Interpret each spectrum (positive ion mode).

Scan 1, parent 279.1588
149.023 / 1000 "C8H5O3+ loss of C8H18O" | 109.101 / 22
Result: [M+H]+ of C16H22O4; a weak lead is Dibutyl phthalate, CCCCOC(=O)c1ccccc1C(=O)OCCCC or something close to it. Class: Benzene and substituted derivatives. Estimated probability 0.52. Elutes at 62.9 min.
Candidates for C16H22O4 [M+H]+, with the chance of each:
Dibutyl phthalate, CCCCOC(=O)c1ccccc1C(=O)OCCCC (0.52)
Diisobutyl phthalate, CC(C)COC(=O)c1ccccc1C(=O)OCC(C)C (0.07)
MEHP, CCCCC(CC)COC(=O)c1ccccc1C(=O)O (0.05)
other (0.36)

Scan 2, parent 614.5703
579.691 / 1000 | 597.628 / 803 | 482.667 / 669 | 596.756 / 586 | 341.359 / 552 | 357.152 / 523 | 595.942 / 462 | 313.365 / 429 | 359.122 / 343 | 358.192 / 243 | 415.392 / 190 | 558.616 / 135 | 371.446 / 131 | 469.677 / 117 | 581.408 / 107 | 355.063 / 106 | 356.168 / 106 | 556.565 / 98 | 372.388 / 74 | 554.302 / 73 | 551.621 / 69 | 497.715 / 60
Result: Best ion formula, uncertain: C37H76NO5+. A better scan would help confirm this. Some main peaks are unassigned, so the spectrum may be mixed. Elutes at 62.9 min.

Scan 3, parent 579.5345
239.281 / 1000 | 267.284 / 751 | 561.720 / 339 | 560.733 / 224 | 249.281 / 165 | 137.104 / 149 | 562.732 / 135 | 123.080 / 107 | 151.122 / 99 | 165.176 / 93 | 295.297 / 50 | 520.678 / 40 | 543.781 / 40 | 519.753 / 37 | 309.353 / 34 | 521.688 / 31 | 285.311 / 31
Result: Ion formula C37H71O4+; adduct and structure open. A better scan would help confirm this. Elutes at 63.0 min.

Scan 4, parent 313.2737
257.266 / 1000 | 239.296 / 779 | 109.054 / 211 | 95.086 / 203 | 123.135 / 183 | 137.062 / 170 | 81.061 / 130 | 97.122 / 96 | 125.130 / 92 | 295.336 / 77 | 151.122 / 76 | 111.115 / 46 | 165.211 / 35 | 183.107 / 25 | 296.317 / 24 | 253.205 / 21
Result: Best ion formula, uncertain: C19H37O3+. Some main peaks are unassigned, so the spectrum may be mixed. Elutes at 63.0 min.

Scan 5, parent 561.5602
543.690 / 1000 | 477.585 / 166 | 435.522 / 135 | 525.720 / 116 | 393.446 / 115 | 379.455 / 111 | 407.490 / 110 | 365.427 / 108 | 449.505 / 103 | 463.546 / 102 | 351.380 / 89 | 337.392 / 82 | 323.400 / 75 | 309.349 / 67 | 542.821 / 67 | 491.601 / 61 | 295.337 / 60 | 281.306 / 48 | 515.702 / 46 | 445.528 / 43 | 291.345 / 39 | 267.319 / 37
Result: Best ion formula, uncertain: C38H73O2+. A better scan would help confirm this. Some main peaks are unassigned, so the spectrum may be mixed. Elutes at 63.0 min.

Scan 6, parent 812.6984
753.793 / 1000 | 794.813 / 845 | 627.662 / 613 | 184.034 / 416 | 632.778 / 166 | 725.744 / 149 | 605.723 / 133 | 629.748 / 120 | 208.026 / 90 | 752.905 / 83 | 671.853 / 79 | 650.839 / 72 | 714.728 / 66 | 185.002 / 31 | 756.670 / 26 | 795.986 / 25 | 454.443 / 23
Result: Best ion formula, uncertain: C48H94NO8+. A better scan would help confirm this. Some main peaks are unassigned, so the spectrum may be mixed. Elutes at 63.1 min.

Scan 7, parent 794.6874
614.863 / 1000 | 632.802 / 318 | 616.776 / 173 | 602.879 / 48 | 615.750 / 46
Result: Ion formula C48H92NO7+; adduct and structure open. A better scan would help confirm this. Some main peaks are unassigned, so the spectrum may be mixed. Elutes at 63.1 min.

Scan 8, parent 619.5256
619.528 / 1000 "C37H72NaO5+ precursor" | 95.086 / 144 "C7H11+" | 109.101 / 119 "C8H13+" | 313.274 / 115 "C19H37O3+" | 284.295 / 92 | 123.117 / 89 "C9H15+" | 563.495 / 88 | 266.284 / 76 | 97.101 / 73 "C7H13+" | 263.256 / 72 | 600.610 / 63 | 264.259 / 54 | 111.117 / 53 "C8H15+" | 341.304 / 52 "C21H41O3+" | 601.607 / 50 | 262.253 / 41 | 270.278 / 36 | 310.310 / 34 | 135.117 / 30 "C10H15+" | 121.101 / 28 "C9H13+" | 137.132 / 25 "C10H17+" | 267.288 / 24
Result: Best ion formula, uncertain: C37H72NaO5+. Elutes at 63.2 min.

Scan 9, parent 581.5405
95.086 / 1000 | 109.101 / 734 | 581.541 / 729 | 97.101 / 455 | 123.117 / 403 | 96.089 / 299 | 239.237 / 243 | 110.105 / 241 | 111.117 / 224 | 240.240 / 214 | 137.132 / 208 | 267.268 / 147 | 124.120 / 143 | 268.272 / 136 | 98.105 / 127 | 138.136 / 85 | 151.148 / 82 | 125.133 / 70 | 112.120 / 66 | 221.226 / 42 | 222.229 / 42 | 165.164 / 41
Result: Fragments with one fitting formula: 151.148 C11H19+, 137.132 C10H17+, 125.133 C9H17+, 123.117 C9H15+, 111.117 C8H15+, 109.101 C8H13+, 97.101 C7H13+, 95.086 C7H11+. Ranked ion formulas (unconfirmed): C39H69N2O+, score 0.21. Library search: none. Elutes at 63.2 min.

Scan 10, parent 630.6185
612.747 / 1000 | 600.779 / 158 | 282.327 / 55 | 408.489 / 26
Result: Ion formula C42H80NO2+; adduct and structure open. A better scan would help confirm this. Some main peaks are unassigned, so the spectrum may be mixed. Elutes at 63.4 min.

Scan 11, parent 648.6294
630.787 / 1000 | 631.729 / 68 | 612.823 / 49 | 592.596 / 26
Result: Best ion formula, uncertain: C42H82NO3+. Some main peaks are unassigned, so the spectrum may be mixed. Elutes at 63.4 min.

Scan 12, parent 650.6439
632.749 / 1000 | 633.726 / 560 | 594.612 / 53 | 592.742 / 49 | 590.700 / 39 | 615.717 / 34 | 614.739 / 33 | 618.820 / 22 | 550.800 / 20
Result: Best ion formula, uncertain: C42H84NO3+. A better scan would help confirm this. Some main peaks are unassigned, so the spectrum may be mixed. Elutes at 63.4 min.

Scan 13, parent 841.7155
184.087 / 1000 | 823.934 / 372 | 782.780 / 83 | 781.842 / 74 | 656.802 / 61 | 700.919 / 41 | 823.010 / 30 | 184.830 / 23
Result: Lipid SM 44:2;O2 (C49H97N2O6P, [M+H]+); chains and positions are not fixed. A better scan would help confirm this. Estimated probability 0.93. Elutes at 63.5 min.

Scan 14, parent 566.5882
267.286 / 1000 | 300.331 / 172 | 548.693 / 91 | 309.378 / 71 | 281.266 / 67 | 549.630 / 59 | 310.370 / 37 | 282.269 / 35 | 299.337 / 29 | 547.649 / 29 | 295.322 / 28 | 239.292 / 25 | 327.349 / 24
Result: Ion formula C37H76NO2+; adduct and structure open. A better scan would help confirm this. Some main peaks are unassigned, so the spectrum may be mixed. Elutes at 63.6 min.

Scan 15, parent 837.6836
654.616 / 1000 | 778.608 / 373 "C44H86NNaO6P+ loss of C3H9N" | 146.982 / 135 "C2H5NaO4P+" | 184.073 / 58 | 837.684 / 55 "C47H95N2NaO6P+ precursor" | 614.623 / 27 | 632.633 / 23
Result: Likely the lipid SM 42:1;O2 (C47H95N2O6P, [M+Na]+). Estimated probability 0.83. Elutes at 63.6 min.

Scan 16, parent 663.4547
495.265 / 1000 "C30H40O4P+ loss of C12H24" | 551.328 / 751 "C34H48O4P+ loss of C8H16" | 607.391 / 239 "C38H56O4P+ loss of C4H8" | 439.204 / 128 "C26H32O4P+" | 645.637 / 35 | 663.454 / 32 "C42H64O4P+ precursor" | 95.086 / 23
Result: Likely Tris(2,4-di-tert-butylphenyl)phosphate, CC(C)(C)c1ccc(OP(=O)(Oc2ccc(C(C)(C)C)cc2C(C)(C)C)Oc2ccc(C(C)(C)C)cc2C(C)(C)C)c(C(C)(C)C)c1 or a close isomer (C42H63O4P, [M+H]+). Class: Organic phosphoric acids and derivatives. Estimated probability 0.75. Elutes at 63.7 min.
Candidates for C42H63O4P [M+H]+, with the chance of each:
Tris(2,4-di-tert-butylphenyl)phosphate, CC(C)(C)c1ccc(OP(=O)(Oc2ccc(C(C)(C)C)cc2C(C)(C)C)Oc2ccc(C(C)(C)C)cc2C(C)(C)C)c(C(C)(C)C)c1 (0.40)
tris(3,5-ditert-butylphenyl) phosphate, CC(C)(C)c1cc(OP(=O)(Oc2cc(C(C)(C)C)cc(C(C)(C)C)c2)Oc2cc(C(C)(C)C)cc(C(C)(C)C)c2)cc(C(C)(C)C)c1 (0.04)
other (0.56)

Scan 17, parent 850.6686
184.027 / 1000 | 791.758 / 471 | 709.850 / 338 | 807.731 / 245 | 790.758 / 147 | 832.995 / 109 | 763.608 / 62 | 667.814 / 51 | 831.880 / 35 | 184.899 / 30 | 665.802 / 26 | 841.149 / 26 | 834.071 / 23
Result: Best ion formula, uncertain: C50H93NO7P+. Some main peaks are unassigned, so the spectrum may be mixed. Elutes at 63.8 min.

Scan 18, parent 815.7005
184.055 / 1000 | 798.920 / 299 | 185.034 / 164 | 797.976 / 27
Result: Best ion formula, uncertain: C47H96N2O6P+. Some main peaks are unassigned, so the spectrum may be mixed. Elutes at 63.8 min.

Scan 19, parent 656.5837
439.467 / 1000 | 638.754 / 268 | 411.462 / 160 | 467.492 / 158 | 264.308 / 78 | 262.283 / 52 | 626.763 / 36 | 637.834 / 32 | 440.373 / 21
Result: Best ion formula, uncertain: C39H78NO6+. A better scan would help confirm this. Some main peaks are unassigned, so the spectrum may be mixed. Elutes at 63.9 min.

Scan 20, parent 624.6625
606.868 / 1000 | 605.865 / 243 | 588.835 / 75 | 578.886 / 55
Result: Likely inorganic or metal-containing ion. A better scan would help confirm this. Estimated probability 0.78. Elutes at 63.9 min.

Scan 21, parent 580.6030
95.086 / 1000 "C7H11+" | 109.101 / 763 "C8H13+" | 313.321 / 685 | 97.101 / 401 "C7H13+" | 296.331 / 393 "C20H42N+" | 123.117 / 364 "C9H15+" | 324.362 / 350 "C22H46N+" | 267.268 / 337 "C18H35O+" | 225.221 / 322 "C15H29O+" | 562.577 / 286 | 111.117 / 280 "C8H15+" | 312.326 / 256 "C20H42NO+" | 323.330 / 243 "C22H43O+" | 314.325 / 242 | 268.299 / 241 "C18H38N+" | 137.132 / 212 "C10H17+" | 562.647 / 207 | 281.283 / 168 "C19H37O+" | 239.237 / 160 "C16H31O+" | 253.252 / 144 "C17H33O+" | 295.299 / 136 "C20H39O+" | 352.393 / 125 "C24H50N+"
Result: Ion C38H78NO2+, likely [M+H]+ of C38H77NO2; structure open. A better scan would help confirm this. Estimated probability 0.76. Elutes at 64.0 min.

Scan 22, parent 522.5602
522.557 / 1000 "C35H72NO+ precursor" | 284.295 / 170 "C18H38NO+" | 256.264 / 146 "C16H34NO+" | 270.279 / 138 "C17H36NO+" | 268.300 / 18 "C18H38N+" | 294.316 / 17 "C20H40N+" | 504.553 / 17 "C35H70N+ loss of H2O" | 298.311 / 9 "C19H40NO+" | 266.285 / 8 "C18H36N+" | 97.101 / 7 "C7H13+" | 95.086 / 7 | 296.331 / 6 | 242.248 / 6 | 109.101 / 5 | 200.201 / 5 | 312.326 / 5
Result: [M+H]+ of C35H71NO; a weak lead is N-heptadecyloctadecanamide, CCCCCCCCCCCCCCCCCNC(=O)CCCCCCCCCCCCCCCCC or something close to it. Estimated probability 0.51. Elutes at 64.1 min.
Candidates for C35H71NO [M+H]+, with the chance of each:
N-heptadecyloctadecanamide, CCCCCCCCCCCCCCCCCNC(=O)CCCCCCCCCCCCCCCCC (0.23)
CCCCCCCCCCCCCCCCCCCNC(=O)CCCCCCCCCCCCCCC (in silico) (0.13)
N-octadecylheptadecanamide, CCCCCCCCCCCCCCCCCCNC(=O)CCCCCCCCCCCCCCCC (0.03)
other (0.61)

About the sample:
Sample origin: Homo sapiens
Mass spectrometer: LTQ Orbitrap Velos
Time: 48 h
Material: primary lung fibroblasts
Method: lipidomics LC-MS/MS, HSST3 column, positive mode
Treatment: icMERS-CoV infection
Project: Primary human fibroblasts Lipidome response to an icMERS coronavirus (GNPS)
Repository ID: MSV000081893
